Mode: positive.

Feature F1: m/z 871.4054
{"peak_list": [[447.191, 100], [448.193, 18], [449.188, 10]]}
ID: Ion formula probably C46H66Cl2NaO10+. RT 10.8 min.
Candidates for C23H33ClO5 [2M+Na]+, with the chance of each: Chlorocylindrocarpol, CC(=CCc1c(O)c(Cl)c(C)c(C=O)c1O)CCC=C(C)CCC(O)C(C)(C)O: 0.30; Cc1c(Cl)c(O)c(CC2C(C)(O)CCC3C(C)(C)C(O)CCC23C)c(O)c1C=O: 0.09; Cc1c(Cl)c(O)c(CCC(C)CCCC(C)C2CC(=O)C(C)(C)O2)c(O)c1C=O: 0.06; not listed: 0.55

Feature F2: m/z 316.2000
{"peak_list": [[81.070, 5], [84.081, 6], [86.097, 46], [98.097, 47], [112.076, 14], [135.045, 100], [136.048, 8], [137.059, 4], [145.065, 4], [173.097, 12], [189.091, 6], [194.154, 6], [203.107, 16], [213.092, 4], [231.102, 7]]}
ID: By mass alone: 98.097 C6H12N+, 86.097 C5H12N+, 84.081 C5H10N+. No formula scored well. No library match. RT 10.1 min.

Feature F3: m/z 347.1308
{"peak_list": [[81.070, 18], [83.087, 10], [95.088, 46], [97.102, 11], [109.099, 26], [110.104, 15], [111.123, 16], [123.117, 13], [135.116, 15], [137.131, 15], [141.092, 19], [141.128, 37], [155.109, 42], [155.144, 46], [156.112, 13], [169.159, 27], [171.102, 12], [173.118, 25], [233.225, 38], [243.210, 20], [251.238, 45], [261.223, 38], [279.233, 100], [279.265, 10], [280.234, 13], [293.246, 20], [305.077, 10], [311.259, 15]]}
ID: By mass alone: 97.102 C7H13+, 83.087 C6H11+, 81.070 C6H9+. No formula scored well. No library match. RT 10.3 min.

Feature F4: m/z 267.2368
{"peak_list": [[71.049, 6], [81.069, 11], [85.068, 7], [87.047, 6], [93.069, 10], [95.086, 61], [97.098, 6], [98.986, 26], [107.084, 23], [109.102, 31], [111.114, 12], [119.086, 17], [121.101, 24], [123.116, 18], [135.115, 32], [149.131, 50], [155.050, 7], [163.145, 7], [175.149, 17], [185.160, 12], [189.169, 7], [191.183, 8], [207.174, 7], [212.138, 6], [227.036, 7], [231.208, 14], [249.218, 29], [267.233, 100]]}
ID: No formula scored well. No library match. RT 10.6 min.

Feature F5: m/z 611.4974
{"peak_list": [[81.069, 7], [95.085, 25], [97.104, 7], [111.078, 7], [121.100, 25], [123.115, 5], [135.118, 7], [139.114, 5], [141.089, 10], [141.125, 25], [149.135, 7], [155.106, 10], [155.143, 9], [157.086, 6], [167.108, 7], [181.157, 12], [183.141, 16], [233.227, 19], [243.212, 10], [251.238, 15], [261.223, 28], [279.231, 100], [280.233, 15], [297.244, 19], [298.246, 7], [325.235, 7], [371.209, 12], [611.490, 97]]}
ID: By mass alone: 167.108 C10H15O2+, 135.118 C10H15+. No formula scored well. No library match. RT 10.4 min.

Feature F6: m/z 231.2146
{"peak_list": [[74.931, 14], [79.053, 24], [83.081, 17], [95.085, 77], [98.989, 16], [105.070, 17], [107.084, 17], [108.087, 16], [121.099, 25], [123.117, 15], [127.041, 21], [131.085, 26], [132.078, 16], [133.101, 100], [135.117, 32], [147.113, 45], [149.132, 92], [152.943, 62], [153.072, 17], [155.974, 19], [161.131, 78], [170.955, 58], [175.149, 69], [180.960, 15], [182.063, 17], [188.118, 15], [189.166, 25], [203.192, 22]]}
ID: Neutral losses: C3H6 to 189.166. No formula scored well. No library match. RT 10.2 min.

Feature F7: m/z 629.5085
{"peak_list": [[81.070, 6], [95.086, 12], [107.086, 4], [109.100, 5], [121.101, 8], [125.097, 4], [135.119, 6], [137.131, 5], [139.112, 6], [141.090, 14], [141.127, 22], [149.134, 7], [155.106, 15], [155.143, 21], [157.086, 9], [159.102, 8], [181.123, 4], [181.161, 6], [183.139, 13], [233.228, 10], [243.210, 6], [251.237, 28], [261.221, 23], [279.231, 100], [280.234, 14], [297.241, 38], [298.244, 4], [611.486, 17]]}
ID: By mass alone: 149.134 C11H17+, 95.086 C7H11+, 81.070 C6H9+. No formula scored well. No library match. RT 10.4 min.

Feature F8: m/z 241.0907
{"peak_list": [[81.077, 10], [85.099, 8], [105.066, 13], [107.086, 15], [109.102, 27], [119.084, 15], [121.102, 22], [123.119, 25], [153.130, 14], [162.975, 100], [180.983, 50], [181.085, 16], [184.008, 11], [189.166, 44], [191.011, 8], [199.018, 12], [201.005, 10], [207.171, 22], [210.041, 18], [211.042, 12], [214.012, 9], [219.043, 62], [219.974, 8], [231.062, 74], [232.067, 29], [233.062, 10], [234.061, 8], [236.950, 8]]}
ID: By mass alone: 121.102 C9H13+, 109.102 C8H13+, 107.086 C8H11+. No formula scored well. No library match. RT 10.8 min.

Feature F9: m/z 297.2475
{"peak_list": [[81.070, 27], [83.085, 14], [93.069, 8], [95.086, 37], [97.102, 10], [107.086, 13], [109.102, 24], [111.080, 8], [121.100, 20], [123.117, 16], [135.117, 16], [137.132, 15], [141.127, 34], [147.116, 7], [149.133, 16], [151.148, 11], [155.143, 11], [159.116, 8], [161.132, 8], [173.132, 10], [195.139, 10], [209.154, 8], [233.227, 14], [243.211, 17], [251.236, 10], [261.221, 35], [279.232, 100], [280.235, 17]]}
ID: By mass alone: 97.102 C7H13+, 95.086 C7H11+, 83.085 C6H11+, 81.070 C6H9+. No formula scored well. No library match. RT 10.3 min.

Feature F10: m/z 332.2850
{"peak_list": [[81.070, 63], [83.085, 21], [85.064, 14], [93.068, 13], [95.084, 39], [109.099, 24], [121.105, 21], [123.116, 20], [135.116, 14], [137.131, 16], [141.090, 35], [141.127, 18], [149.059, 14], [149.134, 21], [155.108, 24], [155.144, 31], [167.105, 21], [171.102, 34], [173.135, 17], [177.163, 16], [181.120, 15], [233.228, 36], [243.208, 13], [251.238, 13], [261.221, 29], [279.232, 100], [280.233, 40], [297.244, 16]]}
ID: By mass alone: 83.085 C6H11+, 81.070 C6H9+. No formula scored well. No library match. RT 10.4 min.

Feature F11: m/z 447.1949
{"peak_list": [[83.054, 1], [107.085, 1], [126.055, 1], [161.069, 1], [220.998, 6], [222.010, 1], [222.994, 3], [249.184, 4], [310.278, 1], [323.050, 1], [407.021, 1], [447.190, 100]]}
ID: Likely formula C23H33ClO5 ([M+Na]+, ion C23H33ClNaO5+). This scan alone may not settle the call. RT 10.8 min.
Peak assignments: 107.085: C8H11+; 220.998: C9H7ClNaO3+; 447.190: C23H33ClNaO5+ precursor
Candidates for C23H33ClO5 [M+Na]+, with the chance of each: Chlorocylindrocarpol, CC(=CCc1c(O)c(Cl)c(C)c(C=O)c1O)CCC=C(C)CCC(O)C(C)(C)O: 0.19; Cc1c(Cl)c(O)c(CC2C(C)(O)CCC3C(C)(C)C(O)CCC23C)c(O)c1C=O: 0.04; not listed: 0.77

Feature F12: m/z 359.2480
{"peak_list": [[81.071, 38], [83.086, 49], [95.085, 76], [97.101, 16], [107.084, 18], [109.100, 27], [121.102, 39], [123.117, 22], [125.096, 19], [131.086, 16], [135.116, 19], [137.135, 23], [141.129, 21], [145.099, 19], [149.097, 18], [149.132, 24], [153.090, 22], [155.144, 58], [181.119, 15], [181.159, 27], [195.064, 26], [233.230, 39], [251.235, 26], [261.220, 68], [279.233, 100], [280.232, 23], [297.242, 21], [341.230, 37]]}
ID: Ion formula probably C19H35O6+. This scan alone may not settle the call. RT 10.4 min.
Peak assignments: 81.071: C6H9+; 83.086: C6H11+; 95.085: C7H11+; 97.101: C7H13+; 121.102: C9H13+; 123.117: C9H15+; 125.096: C8H13O+; 131.086: C10H11+; 135.116: C10H15+; 149.097: C10H13O+; 149.132: C11H17+; 153.090: C9H13O2+; 155.144: C10H19O+; 181.159: C12H21O+; 195.064: C10H11O4+; 279.233: C18H31O2+; 297.242: C18H33O3+

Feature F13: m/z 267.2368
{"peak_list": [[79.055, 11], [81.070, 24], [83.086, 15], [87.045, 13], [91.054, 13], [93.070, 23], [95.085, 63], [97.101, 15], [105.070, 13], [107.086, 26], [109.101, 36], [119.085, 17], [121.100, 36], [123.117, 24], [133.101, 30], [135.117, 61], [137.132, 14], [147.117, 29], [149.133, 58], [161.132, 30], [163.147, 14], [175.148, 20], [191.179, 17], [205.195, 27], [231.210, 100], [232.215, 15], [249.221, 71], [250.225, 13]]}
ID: No formula scored well. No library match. RT 10.2 min.

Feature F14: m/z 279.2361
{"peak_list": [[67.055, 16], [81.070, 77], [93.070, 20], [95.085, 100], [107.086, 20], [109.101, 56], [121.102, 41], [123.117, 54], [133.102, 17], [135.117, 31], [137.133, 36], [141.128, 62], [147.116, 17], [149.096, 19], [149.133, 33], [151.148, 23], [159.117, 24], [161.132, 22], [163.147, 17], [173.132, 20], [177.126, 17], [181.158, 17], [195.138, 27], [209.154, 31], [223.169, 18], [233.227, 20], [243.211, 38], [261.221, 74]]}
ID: Ion formula probably C18H31O2+. RT 10.3 min.
Peak assignments: 67.055: C5H7+; 81.070: C6H9+; 93.070: C7H9+; 95.085: C7H11+; 107.086: C8H11+; 109.101: C8H13+; 121.102: C9H13+; 123.117: C9H15+; 133.102: C10H13+; 135.117: C10H15+; 137.133: C10H17+; 141.128: C9H17O+; 147.116: C11H15+; 149.096: C10H13O+; 149.133: C11H17+; 151.148: C11H19+; 161.132: C12H17+; 163.147: C12H19+; 177.126: C12H17O+; 181.158: C12H21O+; 195.138: C12H19O2+; 209.154: C13H21O2+; 223.169: C14H23O2+; 233.227: C17H29+; 243.211: C18H27+; 261.221: C18H29O+

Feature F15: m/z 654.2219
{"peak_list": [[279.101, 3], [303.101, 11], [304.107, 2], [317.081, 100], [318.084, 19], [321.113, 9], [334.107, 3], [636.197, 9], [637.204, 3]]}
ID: Formula candidates: C37H38NO6P2+, score 0.27. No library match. RT 10.5 min.

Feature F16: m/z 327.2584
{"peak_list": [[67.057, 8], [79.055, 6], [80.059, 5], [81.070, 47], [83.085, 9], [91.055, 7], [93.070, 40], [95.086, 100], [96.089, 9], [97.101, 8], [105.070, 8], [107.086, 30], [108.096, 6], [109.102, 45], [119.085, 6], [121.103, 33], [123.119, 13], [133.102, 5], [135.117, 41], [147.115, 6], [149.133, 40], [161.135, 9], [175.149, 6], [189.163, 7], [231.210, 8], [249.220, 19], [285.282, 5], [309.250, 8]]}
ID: By mass alone: 149.133 C11H17+, 135.117 C10H15+, 121.103 C9H13+, 109.102 C8H13+, 107.086 C8H11+, 105.070 C8H9+, 97.101 C7H13+, 95.086 C7H11+, 93.070 C7H9+, 91.055 C7H7+, 83.085 C6H11+, 81.070 C6H9+, 79.055 C6H7+. No formula scored well. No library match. RT 10.6 min.

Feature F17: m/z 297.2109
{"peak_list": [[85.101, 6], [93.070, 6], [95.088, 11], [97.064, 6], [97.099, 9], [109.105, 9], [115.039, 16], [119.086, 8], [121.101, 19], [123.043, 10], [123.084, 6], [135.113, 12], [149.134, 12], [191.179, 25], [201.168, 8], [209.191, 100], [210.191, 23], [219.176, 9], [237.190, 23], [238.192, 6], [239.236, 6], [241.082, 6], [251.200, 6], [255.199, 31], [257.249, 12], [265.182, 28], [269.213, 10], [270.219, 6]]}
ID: Neutral losses: CH4O to 265.182, C2H2O to 255.199, C2H4O2 to 237.190. By mass alone: 149.134 C11H17+, 121.101 C9H13+, 119.086 C9H11+, 93.070 C7H9+, 85.101 C6H13+. No formula scored well. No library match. RT 10.9 min.

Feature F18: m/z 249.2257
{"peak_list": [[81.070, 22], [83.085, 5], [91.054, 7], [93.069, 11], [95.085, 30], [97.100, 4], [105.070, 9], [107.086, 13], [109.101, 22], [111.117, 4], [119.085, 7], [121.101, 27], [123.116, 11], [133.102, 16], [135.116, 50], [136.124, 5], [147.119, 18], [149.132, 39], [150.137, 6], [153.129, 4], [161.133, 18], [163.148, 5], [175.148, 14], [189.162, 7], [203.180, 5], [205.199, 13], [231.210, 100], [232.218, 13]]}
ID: No formula scored well. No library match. RT 10.2 min.

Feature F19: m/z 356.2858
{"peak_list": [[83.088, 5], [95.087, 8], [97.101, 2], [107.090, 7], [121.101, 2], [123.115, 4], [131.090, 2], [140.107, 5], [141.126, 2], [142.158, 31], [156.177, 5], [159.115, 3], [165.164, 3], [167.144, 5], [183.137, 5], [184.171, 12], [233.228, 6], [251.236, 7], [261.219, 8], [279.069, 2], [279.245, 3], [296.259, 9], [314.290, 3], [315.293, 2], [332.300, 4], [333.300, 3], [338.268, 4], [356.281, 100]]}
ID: By mass alone: 97.101 C7H13+, 95.087 C7H11+. No formula scored well. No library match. RT 10.4 min.

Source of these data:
Acquired on: Maxis II HD Bruker q-TOF
Method: filtering window 3 Da
Material: NIH natural products library plate 15
Title: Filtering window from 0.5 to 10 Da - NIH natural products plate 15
